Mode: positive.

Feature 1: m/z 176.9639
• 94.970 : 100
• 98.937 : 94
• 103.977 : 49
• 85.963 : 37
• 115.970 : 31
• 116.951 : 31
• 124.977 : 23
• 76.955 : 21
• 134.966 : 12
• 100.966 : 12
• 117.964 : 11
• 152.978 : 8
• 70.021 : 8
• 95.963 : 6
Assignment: Reads as inorganic or metal-containing ion. It comes off at 13 s.

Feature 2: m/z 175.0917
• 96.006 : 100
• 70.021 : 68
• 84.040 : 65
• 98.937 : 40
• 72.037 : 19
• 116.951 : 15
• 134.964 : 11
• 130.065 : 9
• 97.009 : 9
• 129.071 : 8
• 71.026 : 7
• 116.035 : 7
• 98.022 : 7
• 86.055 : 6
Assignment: No confident formula. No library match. It comes off at 19 s.

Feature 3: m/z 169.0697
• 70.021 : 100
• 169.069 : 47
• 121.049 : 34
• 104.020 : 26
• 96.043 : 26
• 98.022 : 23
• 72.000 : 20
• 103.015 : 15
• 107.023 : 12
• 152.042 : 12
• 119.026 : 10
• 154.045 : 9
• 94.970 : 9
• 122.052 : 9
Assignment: Neutral losses: NH3 to 152.042. No confident formula. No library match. It comes off at 33 s.

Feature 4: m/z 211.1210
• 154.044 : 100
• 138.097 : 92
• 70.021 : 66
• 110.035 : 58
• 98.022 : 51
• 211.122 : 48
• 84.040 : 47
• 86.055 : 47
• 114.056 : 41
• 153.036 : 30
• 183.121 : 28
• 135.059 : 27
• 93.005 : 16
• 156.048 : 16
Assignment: No confident formula. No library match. It comes off at 60 s.

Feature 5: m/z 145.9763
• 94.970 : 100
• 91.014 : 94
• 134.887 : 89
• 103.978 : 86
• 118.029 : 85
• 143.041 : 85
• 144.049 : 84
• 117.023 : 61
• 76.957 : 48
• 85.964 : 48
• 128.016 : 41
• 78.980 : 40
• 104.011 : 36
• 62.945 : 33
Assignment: Reads as inorganic or metal-containing ion. This scan alone may not settle the call. It comes off at 67 s.

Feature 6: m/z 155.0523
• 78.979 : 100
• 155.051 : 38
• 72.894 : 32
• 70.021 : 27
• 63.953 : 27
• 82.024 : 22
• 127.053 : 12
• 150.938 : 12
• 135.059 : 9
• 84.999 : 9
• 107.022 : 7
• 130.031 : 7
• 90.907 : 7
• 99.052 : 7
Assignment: No confident formula. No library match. It comes off at 71 s.

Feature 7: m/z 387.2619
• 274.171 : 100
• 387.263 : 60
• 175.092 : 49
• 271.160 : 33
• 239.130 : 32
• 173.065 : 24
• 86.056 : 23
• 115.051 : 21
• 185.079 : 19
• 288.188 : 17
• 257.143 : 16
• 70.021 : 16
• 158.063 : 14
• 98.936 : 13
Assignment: No confident formula. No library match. It comes off at 76 s.

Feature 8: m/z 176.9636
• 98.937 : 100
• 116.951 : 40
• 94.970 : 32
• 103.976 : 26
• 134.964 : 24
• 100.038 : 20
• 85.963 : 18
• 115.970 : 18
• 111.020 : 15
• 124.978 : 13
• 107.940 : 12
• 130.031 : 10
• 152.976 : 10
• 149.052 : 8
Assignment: Reads as inorganic or metal-containing ion. It comes off at 121 s.

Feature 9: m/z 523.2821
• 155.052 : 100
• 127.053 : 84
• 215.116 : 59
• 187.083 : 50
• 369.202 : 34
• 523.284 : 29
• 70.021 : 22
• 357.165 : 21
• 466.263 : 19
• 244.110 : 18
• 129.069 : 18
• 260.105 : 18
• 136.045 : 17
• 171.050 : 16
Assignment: Small ions: 129.069 C10H9+. No confident formula. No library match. It comes off at 135 s.

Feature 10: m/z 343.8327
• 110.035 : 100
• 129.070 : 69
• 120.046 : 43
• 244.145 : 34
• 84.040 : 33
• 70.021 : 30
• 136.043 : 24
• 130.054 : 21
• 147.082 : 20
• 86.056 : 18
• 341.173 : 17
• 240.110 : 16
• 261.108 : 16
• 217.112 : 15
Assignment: Small ions: 129.070 C10H9+. No confident formula. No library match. It comes off at 146 s.

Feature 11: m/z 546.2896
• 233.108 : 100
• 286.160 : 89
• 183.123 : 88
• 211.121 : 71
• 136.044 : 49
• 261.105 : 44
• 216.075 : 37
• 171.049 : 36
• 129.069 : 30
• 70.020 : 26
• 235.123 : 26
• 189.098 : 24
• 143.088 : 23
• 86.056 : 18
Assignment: Small ions: 129.069 C10H9+. No confident formula. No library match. It comes off at 160 s.

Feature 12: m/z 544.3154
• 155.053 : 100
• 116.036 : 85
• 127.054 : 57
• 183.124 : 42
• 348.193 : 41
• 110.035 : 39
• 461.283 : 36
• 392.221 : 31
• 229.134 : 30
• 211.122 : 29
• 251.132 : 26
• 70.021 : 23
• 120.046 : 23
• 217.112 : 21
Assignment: Small ions: 127.054 C10H7+, 110.035 C4H4N3O+. No confident formula. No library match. It comes off at 214 s.

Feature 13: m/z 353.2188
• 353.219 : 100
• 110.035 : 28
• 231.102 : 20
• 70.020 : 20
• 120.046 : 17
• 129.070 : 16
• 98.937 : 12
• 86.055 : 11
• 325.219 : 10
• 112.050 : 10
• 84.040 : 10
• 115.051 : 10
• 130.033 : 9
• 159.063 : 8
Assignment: Small ions: 129.070 C10H9+, 112.050 C4H6N3O+, 110.035 C4H4N3O+. No confident formula. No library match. It comes off at 227 s.

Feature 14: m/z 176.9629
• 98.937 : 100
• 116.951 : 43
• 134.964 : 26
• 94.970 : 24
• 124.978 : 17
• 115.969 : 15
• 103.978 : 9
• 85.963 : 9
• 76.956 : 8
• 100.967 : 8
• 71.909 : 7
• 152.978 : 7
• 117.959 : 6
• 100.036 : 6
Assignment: Reads as inorganic or metal-containing ion. It comes off at 239 s.

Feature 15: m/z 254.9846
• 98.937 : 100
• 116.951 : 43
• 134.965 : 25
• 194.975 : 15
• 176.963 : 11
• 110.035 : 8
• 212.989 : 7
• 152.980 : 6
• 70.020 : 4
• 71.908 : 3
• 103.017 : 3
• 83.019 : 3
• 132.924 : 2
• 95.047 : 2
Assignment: Reads as inorganic or metal-containing ion. It comes off at 239 s.

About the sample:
Source: Paenibacillus
Acquired on: impact HD
Treatment: coffee extract
Medium: BHI
Material: bacterial culture extract
Time: 96 h
Title: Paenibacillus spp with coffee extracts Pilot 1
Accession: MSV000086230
